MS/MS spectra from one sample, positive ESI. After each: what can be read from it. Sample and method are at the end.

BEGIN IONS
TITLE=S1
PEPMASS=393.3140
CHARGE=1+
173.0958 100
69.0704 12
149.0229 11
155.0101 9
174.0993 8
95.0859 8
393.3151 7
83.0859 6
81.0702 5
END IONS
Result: Fragments: 173.0958 C12H13O+, 69.0704 C5H9+. Likely formula C28H40O ([M+H]+, ion C28H41O+). Elutes at 620 s.
Candidates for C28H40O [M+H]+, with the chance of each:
- 0.30 ergosta-4,6,8,22-tetraen-3-one, CC(C)C(C)C=CC(C)C1CCC2C3=C(CCC21C)C1(C)CCC(=O)C=C1C=C3
- 0.03 Cc1c2c(cc3c1CCC1(C)C3CCC1C(C)C=CC(C)C(C)C)CCC(=O)C2 (in silico)
- 0.67 something else

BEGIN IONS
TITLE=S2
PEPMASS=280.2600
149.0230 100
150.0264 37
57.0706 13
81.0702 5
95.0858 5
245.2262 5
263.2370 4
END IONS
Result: Low-mass fragments fit 57.0706 C4H9+. Elutes at 639 s.

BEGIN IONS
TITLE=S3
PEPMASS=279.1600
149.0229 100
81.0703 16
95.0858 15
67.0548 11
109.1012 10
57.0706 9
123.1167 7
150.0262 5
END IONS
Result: Fragments: 149.0229 C8H5O3+, 95.0858 C7H11+, 81.0703 C6H9+, 67.0548 C5H7+. Likely formula C16H22O4 ([M+H]+, ion C16H23O4+). Elutes at 660 s.
Candidates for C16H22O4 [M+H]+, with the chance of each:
- 0.30 Dibutyl phthalate, CCCCOC(=O)c1ccccc1C(=O)OCCCC
- 0.08 Diisobutyl phthalate, CC(C)COC(=O)c1ccccc1C(=O)OCC(C)C
- 0.62 something else

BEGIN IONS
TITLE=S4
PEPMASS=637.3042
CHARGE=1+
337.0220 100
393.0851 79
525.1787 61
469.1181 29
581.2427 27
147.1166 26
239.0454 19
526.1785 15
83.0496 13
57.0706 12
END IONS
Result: Precursor loses C4H8 to 581.2427. Assigned ions: 525.1787 C25H35O8P2+, 393.0851 C15H23O8P2+. Likely formula C33H50O8P2 ([M+H]+, ion C33H51O8P2+). Elutes at 652 s.
Candidates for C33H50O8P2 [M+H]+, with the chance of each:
- 0.48 CC(C)(C)c1ccc(OP2(=O)OCC3(CO2)COP(=O)(Oc2ccc(C(C)(C)C)cc2C(C)(C)C)OC3)c(C(C)(C)C)c1
- 0.52 something else

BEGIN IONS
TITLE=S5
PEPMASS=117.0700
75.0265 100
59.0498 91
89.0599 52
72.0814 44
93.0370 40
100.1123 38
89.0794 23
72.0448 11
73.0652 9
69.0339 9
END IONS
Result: Best ion formula, uncertain: C9H9+. Another ion of the same compound would help confirm this. Much of the strong signal is not assigned to this ion. Elutes at 598 s.

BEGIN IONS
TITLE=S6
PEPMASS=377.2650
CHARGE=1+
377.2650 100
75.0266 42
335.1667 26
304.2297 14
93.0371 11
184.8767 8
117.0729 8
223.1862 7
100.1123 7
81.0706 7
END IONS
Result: The ion is C21H38NaO4+. Another ion of the same compound would help confirm this. Elutes at 632 s.

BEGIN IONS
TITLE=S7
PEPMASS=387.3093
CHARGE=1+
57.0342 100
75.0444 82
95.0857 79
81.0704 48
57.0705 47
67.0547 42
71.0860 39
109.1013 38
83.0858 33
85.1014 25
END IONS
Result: Peaks explained: 95.0857 C7H11+, 81.0704 C6H9+, 75.0444 C3H7O2+, 67.0547 C5H7+, 57.0705 C4H9+, 57.0342 C3H5O+. Likely formula C22H42O5 ([M+H]+, ion C22H43O5+). Elutes at 640 s.

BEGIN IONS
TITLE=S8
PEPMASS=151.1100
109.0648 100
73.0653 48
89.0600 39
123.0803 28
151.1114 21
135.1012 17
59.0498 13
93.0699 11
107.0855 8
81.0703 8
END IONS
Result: Precursor loses C2H4 to 123.0803, C3H6 to 109.0648. Peaks explained: 109.0648 C7H9O+, 73.0653 C4H9O+. Likely formula C10H14O ([M+H]+, ion C10H15O+). Elutes at 626 s.
Candidates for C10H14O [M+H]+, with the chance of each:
- 0.43 2-Methyl-5-(prop-1-en-2-yl)cyclohex-3-enone, C=C(C)C1C=CC(C)C(=O)C1
- 0.09 1s-(-)-Verbenone, CC1=CC(=O)C2CC1C2(C)C
- 0.04 Carvone, C=C(C)C1CC=C(C)C(=O)C1
- 0.44 something else

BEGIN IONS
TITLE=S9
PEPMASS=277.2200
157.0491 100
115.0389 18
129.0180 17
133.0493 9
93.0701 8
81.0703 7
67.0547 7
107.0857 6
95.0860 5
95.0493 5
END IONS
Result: Low-mass fragments fit 67.0547 C5H7+. Elutes at 598 s.

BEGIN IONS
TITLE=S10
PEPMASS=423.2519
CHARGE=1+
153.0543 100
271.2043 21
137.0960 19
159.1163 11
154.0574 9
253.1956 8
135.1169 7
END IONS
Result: Peaks explained: 271.2043 C19H27O+, 153.0543 C8H9O3+. Likely formula C27H34O4 ([M+H]+, ion C27H35O4+). Elutes at 572 s.

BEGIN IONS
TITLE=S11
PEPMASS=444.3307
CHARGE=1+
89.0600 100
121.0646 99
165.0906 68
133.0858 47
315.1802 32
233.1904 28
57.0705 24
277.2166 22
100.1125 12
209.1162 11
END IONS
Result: Peaks explained: 315.1802 C16H27O6+, 233.1904 C16H25O+, 209.1162 C12H17O3+, 165.0906 C10H13O2+, 121.0646 C8H9O+, 57.0705 C4H9+. Likely CC(C)(C)CC(C)(C)c1ccc(OCCOCCOCCOCCOCCO)cc1 (C24H42O6, [M+NH4]+). Class: Benzene and substituted derivatives. Elutes at 574 s.
Candidates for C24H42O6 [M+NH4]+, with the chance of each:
- 0.74 CC(C)(C)CC(C)(C)c1ccc(OCCOCCOCCOCCOCCO)cc1
- 0.26 something else

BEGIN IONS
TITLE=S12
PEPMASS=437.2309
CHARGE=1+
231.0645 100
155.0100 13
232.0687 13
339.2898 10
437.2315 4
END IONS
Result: Best ion formula, uncertain: C27H33O5+. Elutes at 597 s.
Candidates, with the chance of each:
- 0.10 3-epiarigsugacin E, COc1ccc(-c2cc3c(c(=O)o2)CC2C(C)(CCC4(O)C(C)(C)C(O)CCC24C)O3)cc1 as [M+H-H2O]+
- 0.07 Arisugacin G, COc1ccc(-c2cc3c(c(=O)o2)CC2C(C)(CCC4C(C)(C)C(=O)CCC24C)O3)cc1 as [M+H]+
- 0.83 something else

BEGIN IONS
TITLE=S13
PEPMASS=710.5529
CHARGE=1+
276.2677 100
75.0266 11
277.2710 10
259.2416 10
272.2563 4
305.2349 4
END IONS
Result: Best ion formula, uncertain: C41H76NO8+. Another ion of the same compound would help confirm this. Elutes at 582 s.

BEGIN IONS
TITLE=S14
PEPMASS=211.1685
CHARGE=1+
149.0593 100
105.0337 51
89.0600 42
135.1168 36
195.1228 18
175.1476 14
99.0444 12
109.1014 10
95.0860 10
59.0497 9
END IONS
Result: Precursor loses 2 H2O to 175.1476. Peaks explained: 175.1476 C13H19+, 135.1168 C10H15+, 99.0444 C5H7O2+. Likely formula C13H22O2 ([M+H]+, ion C13H23O2+). Elutes at 608 s.

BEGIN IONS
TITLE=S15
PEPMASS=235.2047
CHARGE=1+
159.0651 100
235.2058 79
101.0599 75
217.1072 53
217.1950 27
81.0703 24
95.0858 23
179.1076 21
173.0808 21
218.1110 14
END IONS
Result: Precursor loses H2O to 217.1950. Fragments: 217.1950 C16H25+, 95.0858 C7H11+, 81.0703 C6H9+. Best ion formula, uncertain: C16H27O+. Elutes at 594 s.

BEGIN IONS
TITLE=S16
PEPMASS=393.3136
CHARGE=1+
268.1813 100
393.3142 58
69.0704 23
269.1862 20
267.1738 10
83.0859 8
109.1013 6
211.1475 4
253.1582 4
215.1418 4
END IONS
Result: Main product ions: 267.1738 C19H23O+, 83.0859 C6H11+, 69.0704 C5H9+. [M+H]+ of C28H40O; best candidate, uncertain: Ergosta-4,6,8(14),22-tetraen-3-one, CC(C)C(C)C=CC(C)C1CCC2=C3C=CC4=CC(=O)CCC4(C)C3CCC21C. Elutes at 673 s.
Candidates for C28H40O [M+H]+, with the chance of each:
- 0.67 Ergosta-4,6,8(14),22-tetraen-3-one, CC(C)C(C)C=CC(C)C1CCC2=C3C=CC4=CC(=O)CCC4(C)C3CCC21C
- 0.33 something else

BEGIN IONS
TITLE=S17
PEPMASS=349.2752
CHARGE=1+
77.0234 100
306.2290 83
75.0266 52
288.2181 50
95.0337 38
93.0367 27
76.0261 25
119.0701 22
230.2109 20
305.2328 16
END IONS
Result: Low-mass fragments fit 119.0701 C5H11O3+, 77.0234 C2H5O3+. Elutes at 583 s.

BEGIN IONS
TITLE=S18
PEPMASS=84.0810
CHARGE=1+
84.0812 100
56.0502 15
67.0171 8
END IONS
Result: Precursor loses C2H4 to 56.0502. Likely formula C5H9N ([M+H]+, ion C5H10N+). Elutes at 607 s.
Candidates, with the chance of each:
- 0.08 Pentanenitrile, CCCCC#N as [M+H]+
- 0.03 Prolinol, OCC1CCCN1 as [M+H-H2O]+
- 0.89 something else

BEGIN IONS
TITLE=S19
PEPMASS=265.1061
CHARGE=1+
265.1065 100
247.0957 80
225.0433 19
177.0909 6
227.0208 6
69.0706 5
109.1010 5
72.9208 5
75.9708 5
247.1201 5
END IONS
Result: Precursor loses H2O to 247.0957. Fragment formulas: 247.0957 C14H15O4+, 177.0909 C11H13O2+, 109.1010 C8H13+, 69.0706 C5H9+. Best ion formula, uncertain: C14H17O5+. Elutes at 593 s.

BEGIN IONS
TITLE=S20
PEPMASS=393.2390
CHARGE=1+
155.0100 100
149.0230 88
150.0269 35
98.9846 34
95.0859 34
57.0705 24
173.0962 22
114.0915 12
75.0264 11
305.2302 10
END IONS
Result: Fragment formulas: 173.0962 C12H13O+, 155.0100 C3H8O5P+, 149.0230 C8H5O3+, 98.9846 H4O4P+, 95.0859 C7H11+, 57.0705 C4H9+. [M+H]+ of C19H37O6P; a weak lead is CPA(16:0/0:0), CCCCCCCCCCCCCCCC(=O)OCC1COP(=O)(O)O1 or something close to it. Class: Glycerophospholipids. Elutes at 607 s.
Candidates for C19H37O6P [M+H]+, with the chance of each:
- 0.32 CPA(16:0/0:0), CCCCCCCCCCCCCCCC(=O)OCC1COP(=O)(O)O1
- 0.68 something else

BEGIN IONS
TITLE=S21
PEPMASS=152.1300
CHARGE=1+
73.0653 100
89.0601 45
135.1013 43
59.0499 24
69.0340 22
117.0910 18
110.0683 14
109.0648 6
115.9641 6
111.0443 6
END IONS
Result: Unassigned. Elutes at 640 s.

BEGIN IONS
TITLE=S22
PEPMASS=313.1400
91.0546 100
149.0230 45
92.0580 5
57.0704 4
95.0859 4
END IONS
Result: Low-mass fragments fit 91.0546 C7H7+. Candidate ion formulas, none certain: C17H22NaO4+ (score 0.20, explains 86%); C14H21N2O6+ (score 0.09, explains 93%). Elutes at 639 s.

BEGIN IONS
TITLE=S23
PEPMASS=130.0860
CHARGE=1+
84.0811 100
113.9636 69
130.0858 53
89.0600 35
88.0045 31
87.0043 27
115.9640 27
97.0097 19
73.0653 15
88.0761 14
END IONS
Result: Precursor loses C2H2O to 88.0761, CH2O2 to 84.0811. Assigned ions: 89.0600 C4H9O2+, 88.0761 C4H10NO+, 84.0811 C5H10N+, 73.0653 C4H9O+. The ion is C6H12NO2+. Elutes at 595 s.

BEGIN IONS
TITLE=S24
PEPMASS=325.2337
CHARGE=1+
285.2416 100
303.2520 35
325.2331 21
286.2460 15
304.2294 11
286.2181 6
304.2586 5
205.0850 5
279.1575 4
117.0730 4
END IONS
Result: Likely the lipid MG 14:0 (C17H34O4, [M+Na]+). Another ion of the same compound would help confirm this. Elutes at 621 s.

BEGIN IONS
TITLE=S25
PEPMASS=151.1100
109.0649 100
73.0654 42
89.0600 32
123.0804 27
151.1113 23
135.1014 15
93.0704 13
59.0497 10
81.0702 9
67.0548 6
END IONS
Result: Precursor loses C2H4 to 123.0804. Fragment formulas: 123.0804 C8H11O+, 109.0649 C7H9O+, 93.0704 C7H9+, 73.0654 C4H9O+. Likely formula C10H14O ([M+H]+, ion C10H15O+). Elutes at 648 s.
Candidates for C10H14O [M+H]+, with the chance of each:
- 0.43 2-Methyl-5-(prop-1-en-2-yl)cyclohex-3-enone, C=C(C)C1C=CC(C)C(=O)C1
- 0.09 1s-(-)-Verbenone, CC1=CC(=O)C2CC1C2(C)C
- 0.04 Carvone, C=C(C)C1CC=C(C)C(=O)C1
- 0.44 something else

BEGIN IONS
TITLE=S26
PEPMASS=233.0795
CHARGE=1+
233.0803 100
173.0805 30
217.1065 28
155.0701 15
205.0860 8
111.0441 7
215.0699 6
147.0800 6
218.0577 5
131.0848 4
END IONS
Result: Precursor loses H2O to 215.0699, CO to 205.0860, C3H2O3 to 147.0800. Main product ions: 215.0699 C13H11O3+, 205.0860 C12H13O3+, 111.0441 C6H7O2+. Likely formula C13H12O4 ([M+H]+, ion C13H13O4+). Elutes at 573 s.

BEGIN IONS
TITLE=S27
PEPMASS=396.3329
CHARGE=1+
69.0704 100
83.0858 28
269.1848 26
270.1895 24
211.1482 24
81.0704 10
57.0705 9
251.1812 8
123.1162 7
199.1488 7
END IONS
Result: Best ion formula, uncertain: C28H43O+. The selected precursor is its M+1 isotope peak. Elutes at 666 s.

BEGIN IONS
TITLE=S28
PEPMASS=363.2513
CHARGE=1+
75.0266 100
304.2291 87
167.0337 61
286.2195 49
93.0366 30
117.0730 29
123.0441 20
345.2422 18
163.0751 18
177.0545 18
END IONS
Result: Precursor loses H2O to 345.2422. The ion is C22H35O4+. This scan alone may not settle the call. Much of the strong signal is not assigned to this ion. Elutes at 638 s.

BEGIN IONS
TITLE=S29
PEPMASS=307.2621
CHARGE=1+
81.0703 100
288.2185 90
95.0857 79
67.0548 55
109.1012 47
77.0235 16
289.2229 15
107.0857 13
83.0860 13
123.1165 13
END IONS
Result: Assigned ions: 109.1012 C8H13+, 95.0857 C7H11+, 81.0703 C6H9+, 67.0548 C5H7+. A weak lead: FA 20:3, C20H34O2, [M+H]+. Elutes at 660 s.

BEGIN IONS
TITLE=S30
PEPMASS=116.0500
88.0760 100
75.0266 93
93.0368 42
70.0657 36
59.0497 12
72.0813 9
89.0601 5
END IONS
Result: No confident match or formula. Elutes at 628 s.

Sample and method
Listed for the study as a whole: Bacteria, Fungi
Acquired on: Q Exactive Plus
Material: building material coupon swab
Setting: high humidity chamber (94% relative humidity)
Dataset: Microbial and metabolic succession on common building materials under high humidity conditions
